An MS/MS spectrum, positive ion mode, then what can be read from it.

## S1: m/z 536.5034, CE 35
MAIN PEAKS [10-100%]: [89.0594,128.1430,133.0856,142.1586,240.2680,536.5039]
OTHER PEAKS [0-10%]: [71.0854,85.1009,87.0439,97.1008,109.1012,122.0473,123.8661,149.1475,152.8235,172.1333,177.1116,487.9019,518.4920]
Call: Best ion formula, uncertain: C34H66NO3+. The call may need more than this one scan. Confidence 0.72. The spectrum may be mixed. tR 330 s.
Peaks:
- 71.0854 C5H11+
- 85.1009 C6H13+
- 87.0439 C4H7O2+
- 97.1008 C7H13+
- 109.1012 C8H13+
- 128.1430 C8H18N+
- 142.1586 C9H20N+
- 172.1333 C9H18NO2+
- 240.2680 C16H34N+
- 518.4920 C34H64NO2+ (H2O lost)
- 536.5039 precursor

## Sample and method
Source: Homo sapiens
Mass spectrometer: Obitrap ID-X Tribrid
Clinical group: deceased body donor
Time: 219 days post-mortem
Method: reversed-phase C18, positive ESI, lipidomics
Material: tibial bone
Decomposition stage: Skeletonised
Project: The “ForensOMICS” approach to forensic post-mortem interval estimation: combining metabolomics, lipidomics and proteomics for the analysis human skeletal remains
